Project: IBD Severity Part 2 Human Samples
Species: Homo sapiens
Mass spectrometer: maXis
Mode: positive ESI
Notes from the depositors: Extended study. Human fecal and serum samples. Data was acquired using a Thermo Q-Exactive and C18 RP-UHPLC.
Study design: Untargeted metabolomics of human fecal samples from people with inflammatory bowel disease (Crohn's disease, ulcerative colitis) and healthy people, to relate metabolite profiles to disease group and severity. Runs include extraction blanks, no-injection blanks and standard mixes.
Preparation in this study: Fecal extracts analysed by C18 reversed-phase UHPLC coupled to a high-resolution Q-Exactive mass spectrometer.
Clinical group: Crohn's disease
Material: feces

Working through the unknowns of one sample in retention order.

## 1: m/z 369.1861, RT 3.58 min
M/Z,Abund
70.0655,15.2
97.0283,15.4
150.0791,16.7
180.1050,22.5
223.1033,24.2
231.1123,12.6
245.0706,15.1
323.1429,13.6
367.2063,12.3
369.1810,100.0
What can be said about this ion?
Ion formula probably C21H25N2O4+. This scan alone may not settle the call.

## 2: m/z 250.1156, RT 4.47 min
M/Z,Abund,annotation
107.0357,10.6,C4H3N4+ (C7H13NS lost)
109.0515,8.1,C4H5N4+ (C7H11NS lost)
134.0460,100.0,C5H4N5+ (C6H12S lost)
135.0510,9.1,
150.0004,14.3,
152.0555,5.4,
165.0235,41.3,C6H5N4S+ (C5H11N lost)
167.0270,8.4,
182.0497,83.8,C6H8N5S+ (C5H8 lost)
184.0450,5.2,
Annotation?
Ion C11H16N5S+, likely [M+H]+ of C11H15N5S; structure open. Class: Imidazopyrimidines. This scan alone may not settle the call. (p = 0.90).
Candidates for C11H15N5S [M+H]+, with the chance of each: N-(3-methylbut-2-enyl)-2-methylsulfanyl-7H-purin-6-amine, CSc1nc(NCC=C(C)C)c2[nH]cnc2n1 (31%); other (69%)

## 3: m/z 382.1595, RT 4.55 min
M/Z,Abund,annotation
124.0762,5.6,C7H10NO+
138.0969,7.1,
147.1139,4.5,C6H15N2O2+
182.0483,100.0,
183.0526,11.4,
194.0447,13.4,
250.1099,59.7,
289.9796,5.0,
What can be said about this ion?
Likely CSc1nc(NCC=C(C)C)c2ncn(C3OC(CO)C(O)C3O)c2n1 (C16H23N5O4S, [M+H]+). Class: Purine nucleosides. (p = 0.76).
Candidates for C16H23N5O4S [M+H]+, with the chance of each: CSc1nc(NCC=C(C)C)c2ncn(C3OC(CO)C(O)C3O)c2n1 (76%); other (24%)

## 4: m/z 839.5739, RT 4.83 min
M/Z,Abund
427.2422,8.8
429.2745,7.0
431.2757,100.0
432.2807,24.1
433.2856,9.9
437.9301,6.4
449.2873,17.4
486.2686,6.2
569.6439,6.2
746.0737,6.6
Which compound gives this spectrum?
The ion is C48H80NaO10+. This scan alone may not settle the call. (p = 0.95).
Candidates for C24H40O5 [2M+Na]+, with the chance of each: cholic acid, CC(CCC(=O)O)C1CCC2C3C(O)CC4CC(O)CCC4(C)C3CC(O)C12C (30%); Muricholic acid, CC(CCC(=O)O)C1CCC2C3C(O)C(O)C4CC(O)CCC4(C)C3CCC12C (9%); avicholic acid, CC(CCC(=O)O)C1C(O)CC2C3C(O)CC4CC(O)CCC4(C)C3CCC21C (4%); 3a,4b,12a-Trihydroxy-5b-cholanoic acid, CC(CCC(=O)O)C1CCC2C3CCC4C(O)C(O)CCC4(C)C3CC(O)C12C (3%); 6a,12a-Dihydroxylithocholic acid, CC(CCC(=O)O)C1CCC2C3CC(O)C4CC(O)CCC4(C)C3CC(O)C12C (3%); other (51%)

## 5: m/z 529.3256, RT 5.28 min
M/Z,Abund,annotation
73.0284,22.8,C3H5O2+
80.0546,24.3,
87.0434,19.9,C4H7O2+
89.0588,73.3,C4H9O2+
102.0667,47.5,
124.0795,67.0,
133.0849,100.0,C6H13O3+
146.0907,26.6,
155.0978,13.6,
177.1112,46.6,C8H17O4+
Which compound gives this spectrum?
Ion formula probably C24H49O12+. (p = 0.66).
Candidates for C12H24O6 [2M+H]+, with the chance of each: 18-Crown-6, C1COCCOCCOCCOCCOCCO1 (30%); other (70%)

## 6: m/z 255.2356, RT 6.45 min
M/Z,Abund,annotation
67.0542,38.2,C5H7+ (C11H24O2 lost)
69.0703,70.8,C5H9+ (C11H22O2 lost)
79.0547,73.8,C6H7+ (C10H24O2 lost)
81.0704,92.6,C6H9+ (C10H22O2 lost)
83.0861,66.0,C6H11+ (C10H20O2 lost)
91.0540,38.6,C7H7+ (C9H24O2 lost)
93.0701,100.0,C7H9+ (C9H22O2 lost)
95.0853,55.2,C7H11+ (C9H20O2 lost)
97.1025,36.7,C7H13+ (C9H18O2 lost)
107.0871,73.0,
Which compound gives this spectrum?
Ion formula probably C16H31O2+. This scan alone may not settle the call. (p = 0.84)

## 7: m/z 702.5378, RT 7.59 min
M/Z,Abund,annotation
87.0441,18.5,C4H7O2+
89.0603,46.0,C4H9O2+
102.0682,34.4,
117.0919,30.4,C6H13O2+
124.0811,32.5,
133.0866,100.0,C6H13O3+
144.0793,29.9,
146.0963,22.0,
177.1123,60.6,C8H17O4+
221.1383,20.3,C10H21O5+
Annotation?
Ion formula probably C35H76NO12+. (p = 0.56)

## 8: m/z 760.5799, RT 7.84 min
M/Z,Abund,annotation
89.0601,44.5,C4H9O2+
117.0907,41.5,C6H13O2+
124.0813,49.0,
133.0858,100.0,C6H13O3+
166.0888,26.7,
168.1071,32.8,
175.1332,27.7,C9H19O3+
177.1125,60.7,C8H17O4+
188.1035,25.7,
221.1385,21.8,C10H21O5+
Identity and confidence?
Ion formula probably C38H82NO13+. This spectrum alone may not be enough to confirm it. (p = 0.56).
Candidates for C38H78O13 [M+NH4]+, with the chance of each: CCCCCCCCCCCCCCOCCOCCOCCOCCOCCOCCOCCOCCOCCOCCOCCOCCO (26%); other (74%)

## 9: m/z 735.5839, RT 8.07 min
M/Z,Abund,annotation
73.0299,4.8,
87.0450,8.0,C4H7O2+
89.0615,7.2,
102.0684,4.0,
117.0917,7.1,C6H13O2+
133.0855,16.8,
376.2696,5.9,
379.2824,100.0,
380.2874,31.9,
381.2909,4.3,
Best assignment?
Ion formula probably C42H80NaO8+. This scan alone may not settle the call. (p = 0.78)
